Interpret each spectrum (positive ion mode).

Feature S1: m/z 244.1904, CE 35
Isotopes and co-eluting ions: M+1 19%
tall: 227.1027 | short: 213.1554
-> The ion is C13H26NO3+. This scan alone may not settle the call. Some main peaks are unassigned, so the spectrum may be mixed. Retention 62.1 min.

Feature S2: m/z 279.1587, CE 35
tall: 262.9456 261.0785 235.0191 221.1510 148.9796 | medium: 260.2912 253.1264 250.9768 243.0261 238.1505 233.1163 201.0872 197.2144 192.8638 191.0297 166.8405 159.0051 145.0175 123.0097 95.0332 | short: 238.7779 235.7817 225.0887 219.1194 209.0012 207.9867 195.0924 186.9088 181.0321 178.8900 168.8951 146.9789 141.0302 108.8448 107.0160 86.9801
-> Tentative composition C16H23O4+. Some main peaks are unassigned, so the spectrum may be mixed. Retention 62.2 min.

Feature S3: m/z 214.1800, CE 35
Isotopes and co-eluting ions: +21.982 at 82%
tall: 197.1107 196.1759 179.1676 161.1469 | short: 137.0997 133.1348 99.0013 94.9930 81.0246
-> Tentative composition C12H24NO2+. Some main peaks are unassigned, so the spectrum may be mixed. Retention 64.9 min.

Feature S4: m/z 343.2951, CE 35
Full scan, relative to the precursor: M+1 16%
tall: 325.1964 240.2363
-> Tentative composition C19H39N2O3+. Some main peaks are unassigned, so the spectrum may be mixed. Retention 65.1 min.

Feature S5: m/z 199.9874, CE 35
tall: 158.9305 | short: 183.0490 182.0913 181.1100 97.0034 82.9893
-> Likely inorganic or metal-containing ion. This scan alone may not settle the call. Estimated probability 0.78. The spectrum may be mixed. Retention 63.0 min.

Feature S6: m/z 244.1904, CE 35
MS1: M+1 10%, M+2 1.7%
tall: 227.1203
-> Tentative composition C13H26NO3+. This scan alone may not settle the call. Some main peaks are unassigned, so the spectrum may be mixed. Retention 62.2 min.

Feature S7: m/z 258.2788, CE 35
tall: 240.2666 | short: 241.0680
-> Tentative composition C16H36NO+. Retention 67.1 min.

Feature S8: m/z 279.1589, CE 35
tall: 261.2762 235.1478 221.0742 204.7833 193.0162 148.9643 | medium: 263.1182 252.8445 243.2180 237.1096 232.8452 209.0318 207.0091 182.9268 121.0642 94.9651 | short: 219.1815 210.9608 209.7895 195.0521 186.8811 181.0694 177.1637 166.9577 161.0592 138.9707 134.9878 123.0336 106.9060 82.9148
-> Tentative composition C16H23O4+. Some main peaks are unassigned, so the spectrum may be mixed. Retention 69.6 min.

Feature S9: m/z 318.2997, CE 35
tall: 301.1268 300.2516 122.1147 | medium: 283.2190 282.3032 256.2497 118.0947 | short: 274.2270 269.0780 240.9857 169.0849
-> Tentative composition C18H40NO3+. Some main peaks are unassigned, so the spectrum may be mixed. Retention 67.4 min.

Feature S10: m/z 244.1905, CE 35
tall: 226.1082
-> The ion is C13H26NO3+. This scan alone may not settle the call. Some main peaks are unassigned, so the spectrum may be mixed. Retention 62.0 min.

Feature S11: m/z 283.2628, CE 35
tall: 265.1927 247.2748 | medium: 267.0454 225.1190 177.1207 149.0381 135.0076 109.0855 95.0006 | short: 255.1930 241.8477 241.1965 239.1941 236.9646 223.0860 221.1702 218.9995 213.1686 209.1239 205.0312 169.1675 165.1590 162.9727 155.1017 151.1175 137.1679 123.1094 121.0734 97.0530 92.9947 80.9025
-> Tentative composition C18H35O2+. Some main peaks are unassigned, so the spectrum may be mixed. Retention 67.6 min.

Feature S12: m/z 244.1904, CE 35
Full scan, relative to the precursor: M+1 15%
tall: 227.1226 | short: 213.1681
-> Tentative composition C13H26NO3+. This scan alone may not settle the call. Some main peaks are unassigned, so the spectrum may be mixed. Retention 62.2 min.

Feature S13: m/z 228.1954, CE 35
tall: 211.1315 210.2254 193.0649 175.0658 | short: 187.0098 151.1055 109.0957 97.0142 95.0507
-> Tentative composition C13H26NO2+. Some main peaks are unassigned, so the spectrum may be mixed. Retention 69.7 min.

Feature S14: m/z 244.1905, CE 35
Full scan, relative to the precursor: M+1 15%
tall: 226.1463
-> The ion is C13H26NO3+. This scan alone may not settle the call. Some main peaks are unassigned, so the spectrum may be mixed. Retention 62.1 min.

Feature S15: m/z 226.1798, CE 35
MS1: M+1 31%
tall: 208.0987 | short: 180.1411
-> Tentative composition C13H24NO2+. This ion alone may not settle the call. Some main peaks are unassigned, so the spectrum may be mixed. Retention 62.3 min.

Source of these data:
Instrument: LTQ-FT (Thermo Fisher Scientific)
This injection: a blank or control run
Study: LC-MS analysis of parsley
Repository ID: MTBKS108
